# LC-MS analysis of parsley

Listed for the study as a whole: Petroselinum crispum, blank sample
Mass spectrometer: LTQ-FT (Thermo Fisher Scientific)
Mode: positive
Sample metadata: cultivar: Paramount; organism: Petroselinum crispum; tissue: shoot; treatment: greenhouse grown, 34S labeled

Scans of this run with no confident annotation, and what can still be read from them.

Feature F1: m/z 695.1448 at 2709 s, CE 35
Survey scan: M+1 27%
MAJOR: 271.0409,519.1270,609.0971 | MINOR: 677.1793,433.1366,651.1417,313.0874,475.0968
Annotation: Ion formula probably C30H31O19+. This scan alone may not settle the call.

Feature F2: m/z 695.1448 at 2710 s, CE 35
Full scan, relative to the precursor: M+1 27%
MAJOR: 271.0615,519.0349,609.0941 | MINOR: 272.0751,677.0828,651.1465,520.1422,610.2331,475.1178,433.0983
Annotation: Ion formula probably C30H31O19+. This scan alone may not settle the call.

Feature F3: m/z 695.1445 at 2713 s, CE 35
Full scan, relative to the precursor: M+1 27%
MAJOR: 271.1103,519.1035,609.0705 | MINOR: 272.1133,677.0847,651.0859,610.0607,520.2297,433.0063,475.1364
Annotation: Ion formula probably C30H31O19+. This scan alone may not settle the call.

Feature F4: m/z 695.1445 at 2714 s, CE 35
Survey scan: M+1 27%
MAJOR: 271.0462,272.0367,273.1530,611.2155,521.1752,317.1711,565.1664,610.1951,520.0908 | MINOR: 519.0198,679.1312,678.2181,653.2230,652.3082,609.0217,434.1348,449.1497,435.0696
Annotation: Ion formula probably C30H31O19+. This scan alone may not settle the call.

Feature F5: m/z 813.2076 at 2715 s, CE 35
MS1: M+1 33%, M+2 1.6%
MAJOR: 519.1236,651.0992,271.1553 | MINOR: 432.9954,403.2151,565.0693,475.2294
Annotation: Ion formula C35H41O22+; adduct and structure open. This scan alone may not settle the call.

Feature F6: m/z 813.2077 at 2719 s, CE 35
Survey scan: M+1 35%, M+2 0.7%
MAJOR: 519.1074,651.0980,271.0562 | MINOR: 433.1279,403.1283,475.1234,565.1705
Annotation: Ion formula C35H41O22+; adduct and structure open. This scan alone may not settle the call.

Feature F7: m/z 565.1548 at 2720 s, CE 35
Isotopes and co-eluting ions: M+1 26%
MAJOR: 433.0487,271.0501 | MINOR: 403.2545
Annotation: Ion formula C26H29O14+; adduct and structure open. This scan alone may not settle the call. Much of the strong signal is not assigned to this ion.

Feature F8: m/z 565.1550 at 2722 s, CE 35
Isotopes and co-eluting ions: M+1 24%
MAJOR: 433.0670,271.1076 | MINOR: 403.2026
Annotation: Ion formula C26H29O14+; adduct and structure open. This scan alone may not settle the call. Much of the strong signal is not assigned to this ion.

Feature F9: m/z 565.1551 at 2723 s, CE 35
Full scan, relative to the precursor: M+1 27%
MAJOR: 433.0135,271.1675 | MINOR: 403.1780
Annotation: Ion formula C26H29O14+; adduct and structure open. This scan alone may not settle the call. Much of the strong signal is not assigned to this ion.

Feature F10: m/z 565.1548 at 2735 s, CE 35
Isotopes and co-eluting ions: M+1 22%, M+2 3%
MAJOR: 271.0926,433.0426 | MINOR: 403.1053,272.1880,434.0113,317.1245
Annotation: Ion formula C26H29O14+; adduct and structure open. This scan alone may not settle the call. Much of the strong signal is not assigned to this ion.

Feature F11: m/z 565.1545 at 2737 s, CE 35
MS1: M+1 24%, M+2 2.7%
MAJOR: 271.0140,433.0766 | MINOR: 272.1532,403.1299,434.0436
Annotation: Ion formula C26H29O14+; adduct and structure open. This scan alone may not settle the call.

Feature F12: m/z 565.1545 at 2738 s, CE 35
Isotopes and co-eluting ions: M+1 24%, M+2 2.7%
MAJOR: 271.0817 [C12H15O7+],273.1179,435.1450 [C25H23O7+],272.0880 [C12H16O7+•],434.1214 [C21H22O10+•],433.0177 | MINOR: 405.2454,404.2446,403.1423
Annotation: Ion formula C26H29O14+; adduct and structure open. This scan alone may not settle the call.

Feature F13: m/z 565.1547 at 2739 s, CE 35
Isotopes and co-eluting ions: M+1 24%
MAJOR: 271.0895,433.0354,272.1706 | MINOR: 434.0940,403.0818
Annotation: Ion formula C26H29O14+; adduct and structure open. This scan alone may not settle the call. Much of the strong signal is not assigned to this ion.

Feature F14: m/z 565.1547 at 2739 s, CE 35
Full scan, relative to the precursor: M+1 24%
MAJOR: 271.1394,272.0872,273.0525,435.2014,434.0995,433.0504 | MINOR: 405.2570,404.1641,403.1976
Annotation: Ion formula C26H29O14+; adduct and structure open. This scan alone may not settle the call.

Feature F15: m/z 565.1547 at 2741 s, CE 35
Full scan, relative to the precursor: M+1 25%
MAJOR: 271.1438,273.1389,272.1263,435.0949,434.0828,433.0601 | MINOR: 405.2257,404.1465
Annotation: Ion formula C26H29O14+; adduct and structure open. This scan alone may not settle the call.
